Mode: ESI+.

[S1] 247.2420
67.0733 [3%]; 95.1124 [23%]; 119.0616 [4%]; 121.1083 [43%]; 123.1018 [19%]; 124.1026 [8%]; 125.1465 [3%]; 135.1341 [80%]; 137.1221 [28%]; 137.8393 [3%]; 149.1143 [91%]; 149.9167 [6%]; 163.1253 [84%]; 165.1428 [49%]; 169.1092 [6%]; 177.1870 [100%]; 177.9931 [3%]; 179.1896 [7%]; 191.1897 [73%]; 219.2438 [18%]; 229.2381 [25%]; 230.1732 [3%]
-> Composition C18H31+; not identified further. This scan alone may not settle the call. Some main peaks are unassigned, so the spectrum may be mixed. Retention 1718 s.

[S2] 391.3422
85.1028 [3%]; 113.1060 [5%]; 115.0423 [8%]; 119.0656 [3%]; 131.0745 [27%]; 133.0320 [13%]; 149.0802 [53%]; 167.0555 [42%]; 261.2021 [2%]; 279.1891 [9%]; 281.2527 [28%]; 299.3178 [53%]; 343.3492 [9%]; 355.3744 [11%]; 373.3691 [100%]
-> Composition C22H47O5+; not identified further. This scan alone may not settle the call. Some main peaks are unassigned, so the spectrum may be mixed. Retention 1724 s.

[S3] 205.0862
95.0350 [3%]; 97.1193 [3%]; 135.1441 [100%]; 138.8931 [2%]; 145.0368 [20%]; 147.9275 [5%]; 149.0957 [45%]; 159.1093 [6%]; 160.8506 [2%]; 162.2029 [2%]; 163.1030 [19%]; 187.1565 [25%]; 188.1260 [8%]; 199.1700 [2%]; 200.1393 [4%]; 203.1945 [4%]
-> Ion formula probably C12H13O3+. This scan alone may not settle the call. Some main peaks are unassigned, so the spectrum may be mixed. Retention 1727 s.

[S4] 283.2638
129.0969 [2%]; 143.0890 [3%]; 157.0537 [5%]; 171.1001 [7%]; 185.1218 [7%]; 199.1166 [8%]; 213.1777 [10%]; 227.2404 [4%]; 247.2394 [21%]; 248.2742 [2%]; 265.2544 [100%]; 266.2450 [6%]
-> Precursor loses H2O to 265.2544. Likely formula C18H34O2 ([M+H]+, ion C18H35O2+). Estimated probability 0.87. Retention 1729 s.

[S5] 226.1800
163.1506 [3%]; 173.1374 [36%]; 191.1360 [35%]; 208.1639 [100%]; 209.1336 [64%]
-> Composition C13H24NO2+; not identified further. This scan alone may not settle the call. Some main peaks are unassigned, so the spectrum may be mixed. Retention 1729 s.

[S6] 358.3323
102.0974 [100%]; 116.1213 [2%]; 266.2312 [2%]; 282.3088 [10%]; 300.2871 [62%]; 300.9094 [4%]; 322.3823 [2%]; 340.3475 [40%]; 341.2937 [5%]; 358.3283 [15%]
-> Ion formula probably C21H44NO3+. This scan alone may not settle the call. Some main peaks are unassigned, so the spectrum may be mixed. Retention 1730 s.

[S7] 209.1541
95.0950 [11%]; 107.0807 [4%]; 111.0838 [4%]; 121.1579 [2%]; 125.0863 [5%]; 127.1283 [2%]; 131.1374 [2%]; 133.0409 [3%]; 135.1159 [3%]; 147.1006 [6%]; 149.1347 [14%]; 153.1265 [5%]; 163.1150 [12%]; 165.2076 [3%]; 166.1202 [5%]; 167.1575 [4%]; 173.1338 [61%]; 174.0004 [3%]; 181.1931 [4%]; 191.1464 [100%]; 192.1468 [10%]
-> Precursor loses 2 H2O to 173.1338. Ion formula probably C13H21O2+. Retention 1731 s.

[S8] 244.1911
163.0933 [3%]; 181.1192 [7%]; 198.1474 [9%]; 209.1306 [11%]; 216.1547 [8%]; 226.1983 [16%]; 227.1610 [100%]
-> Ion formula probably C13H26NO3+. This scan alone may not settle the call. Retention 1734 s.

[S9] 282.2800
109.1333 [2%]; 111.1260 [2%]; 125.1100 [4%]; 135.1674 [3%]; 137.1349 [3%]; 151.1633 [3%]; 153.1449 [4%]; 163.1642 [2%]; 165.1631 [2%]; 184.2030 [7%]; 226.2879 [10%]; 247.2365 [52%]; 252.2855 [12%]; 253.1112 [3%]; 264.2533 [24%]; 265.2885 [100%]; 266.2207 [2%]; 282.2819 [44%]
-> Ion formula probably C18H36NO+. This scan alone may not settle the call. Some main peaks are unassigned, so the spectrum may be mixed. Retention 1735 s.

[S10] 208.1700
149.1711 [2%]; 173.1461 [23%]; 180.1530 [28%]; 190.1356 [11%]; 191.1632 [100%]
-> Composition C13H22NO+; not identified further. This scan alone may not settle the call. Some main peaks are unassigned, so the spectrum may be mixed. Retention 1736 s.

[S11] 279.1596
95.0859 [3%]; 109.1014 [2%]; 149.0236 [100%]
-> Likely formula C16H22O4 ([M+H]+, ion C16H23O4+). Class: Benzene and substituted derivatives. Estimated probability 0.99. Retention 1737 s.
Chance of each structure for C16H22O4 [M+H]+: Dibutyl phthalate, CCCCOC(=O)c1ccccc1C(=O)OCCCC (30%) | Diisobutyl phthalate, CC(C)COC(=O)c1ccccc1C(=O)OCC(C)C (7%) | MEHP, CCCCC(CC)COC(=O)c1ccccc1C(=O)O (5%) | something else (58%)

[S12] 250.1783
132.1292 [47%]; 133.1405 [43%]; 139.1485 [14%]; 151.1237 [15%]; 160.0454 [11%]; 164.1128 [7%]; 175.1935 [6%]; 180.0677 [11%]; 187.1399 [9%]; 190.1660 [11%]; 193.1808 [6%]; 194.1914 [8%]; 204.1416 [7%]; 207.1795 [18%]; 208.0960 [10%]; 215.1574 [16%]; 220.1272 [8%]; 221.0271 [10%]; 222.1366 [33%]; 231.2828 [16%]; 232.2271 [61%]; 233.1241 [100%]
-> By mass alone: 139.1485 C10H19+. Formula: undetermined. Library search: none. Retention 1740 s.

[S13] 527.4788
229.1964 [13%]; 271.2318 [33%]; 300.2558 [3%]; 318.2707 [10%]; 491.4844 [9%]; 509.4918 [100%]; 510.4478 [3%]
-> Composition C31H63N2O4+; not identified further. This scan alone may not settle the call. Some main peaks are unassigned, so the spectrum may be mixed. Retention 1743 s.

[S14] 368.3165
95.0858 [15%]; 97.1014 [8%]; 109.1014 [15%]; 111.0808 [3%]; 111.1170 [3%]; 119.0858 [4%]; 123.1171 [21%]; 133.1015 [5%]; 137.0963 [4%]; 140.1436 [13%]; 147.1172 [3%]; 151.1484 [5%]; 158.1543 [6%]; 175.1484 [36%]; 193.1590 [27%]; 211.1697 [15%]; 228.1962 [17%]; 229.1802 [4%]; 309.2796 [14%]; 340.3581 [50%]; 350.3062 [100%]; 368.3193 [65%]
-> Precursor loses H2O to 350.3062. By mass alone: 140.1436 C9H18N+, 123.1171 C9H15+, 109.1014 C8H13+, 97.1014 C7H13+, 95.0858 C7H11+. Formula: undetermined. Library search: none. Retention 1744 s.

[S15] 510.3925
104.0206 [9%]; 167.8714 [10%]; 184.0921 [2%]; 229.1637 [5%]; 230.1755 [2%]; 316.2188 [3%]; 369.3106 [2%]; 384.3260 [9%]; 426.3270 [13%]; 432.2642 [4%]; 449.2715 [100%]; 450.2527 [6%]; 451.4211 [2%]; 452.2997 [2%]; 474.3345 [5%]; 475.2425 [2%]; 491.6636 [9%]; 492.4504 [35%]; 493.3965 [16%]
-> Composition C26H57NO6P+; not identified further. This scan alone may not settle the call. Some main peaks are unassigned, so the spectrum may be mixed. Retention 1749 s.

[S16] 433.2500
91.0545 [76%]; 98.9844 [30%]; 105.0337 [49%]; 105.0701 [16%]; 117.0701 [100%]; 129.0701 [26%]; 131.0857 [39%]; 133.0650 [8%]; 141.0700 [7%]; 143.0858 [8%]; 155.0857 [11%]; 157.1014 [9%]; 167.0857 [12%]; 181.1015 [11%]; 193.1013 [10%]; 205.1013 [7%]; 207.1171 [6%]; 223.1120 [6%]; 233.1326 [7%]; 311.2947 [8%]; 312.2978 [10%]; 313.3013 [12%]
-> By mass alone: 131.0857 C10H11+, 129.0701 C10H9+, 117.0701 C9H9+, 105.0701 C8H9+, 91.0545 C7H7+. Possible markers: 91.0545 (benzyl or tropylium). Tentative formulas, best first: C25H38O4P+ (89% of fragment height). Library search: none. Retention 1750 s.

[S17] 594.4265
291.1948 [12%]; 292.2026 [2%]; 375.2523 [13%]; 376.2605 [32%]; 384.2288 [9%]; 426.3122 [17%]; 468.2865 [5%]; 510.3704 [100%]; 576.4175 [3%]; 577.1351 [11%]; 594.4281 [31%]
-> Tentative formulas, best first: C36H56N3O4+ (92% of fragment height). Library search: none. Retention 1763 s.

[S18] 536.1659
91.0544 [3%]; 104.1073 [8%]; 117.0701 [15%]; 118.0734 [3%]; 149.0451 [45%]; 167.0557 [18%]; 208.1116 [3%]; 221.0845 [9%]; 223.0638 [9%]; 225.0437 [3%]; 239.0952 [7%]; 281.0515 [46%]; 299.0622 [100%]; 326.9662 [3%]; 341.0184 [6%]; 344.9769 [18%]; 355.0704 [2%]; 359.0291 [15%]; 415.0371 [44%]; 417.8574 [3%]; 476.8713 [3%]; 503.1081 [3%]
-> By mass alone: 117.0701 C9H9+, 104.1073 C5H14NO+. Formula: undetermined. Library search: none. Retention 1768 s.

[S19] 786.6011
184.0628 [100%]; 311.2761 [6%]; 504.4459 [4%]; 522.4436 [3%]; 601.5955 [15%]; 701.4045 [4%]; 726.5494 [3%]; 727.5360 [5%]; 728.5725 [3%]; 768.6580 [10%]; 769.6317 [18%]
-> Ion formula probably C44H85NO8P+. Some main peaks are unassigned, so the spectrum may be mixed. Retention 1776 s.

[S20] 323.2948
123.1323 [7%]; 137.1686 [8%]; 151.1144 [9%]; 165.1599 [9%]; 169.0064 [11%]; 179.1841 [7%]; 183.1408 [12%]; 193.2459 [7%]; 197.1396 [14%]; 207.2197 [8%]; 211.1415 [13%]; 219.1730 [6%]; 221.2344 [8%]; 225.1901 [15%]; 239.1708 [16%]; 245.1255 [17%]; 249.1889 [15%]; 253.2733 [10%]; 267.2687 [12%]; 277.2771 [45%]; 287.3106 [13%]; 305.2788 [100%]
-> Composition C21H39O2+; not identified further. This scan alone may not settle the call. Some main peaks are unassigned, so the spectrum may be mixed. Retention 1788 s.

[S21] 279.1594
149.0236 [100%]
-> Likely formula C16H22O4 ([M+H]+, ion C16H23O4+). Class: Benzene and substituted derivatives. Estimated probability 0.99. Retention 1801 s.
Chance of each structure for C16H22O4 [M+H]+: Dibutyl phthalate, CCCCOC(=O)c1ccccc1C(=O)OCCCC (30%) | Diisobutyl phthalate, CC(C)COC(=O)c1ccccc1C(=O)OCC(C)C (7%) | MEHP, CCCCC(CC)COC(=O)c1ccccc1C(=O)O (5%) | something else (58%)

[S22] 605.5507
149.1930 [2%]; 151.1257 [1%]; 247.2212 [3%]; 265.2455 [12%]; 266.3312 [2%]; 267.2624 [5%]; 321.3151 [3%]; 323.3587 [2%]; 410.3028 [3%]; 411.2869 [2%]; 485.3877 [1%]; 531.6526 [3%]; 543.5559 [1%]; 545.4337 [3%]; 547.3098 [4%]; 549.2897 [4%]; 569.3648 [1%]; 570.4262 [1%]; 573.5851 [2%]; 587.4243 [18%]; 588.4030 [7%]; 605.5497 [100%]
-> Composition C39H73O4+; not identified further. This scan alone may not settle the call. Retention 1811 s.

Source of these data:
Sample origin: Homo sapiens
Acquired on: LTQ Orbitrap Velos
Sample metadata: time: 48 h; material: primary human airway epithelial cells; extract: MPLEx chloroform/methanol, lipid phase; treatment: icMERS-CoV infection; method: lipidomics, positive mode, LC-MS/MS, LTQ Orbitrap Velos
Data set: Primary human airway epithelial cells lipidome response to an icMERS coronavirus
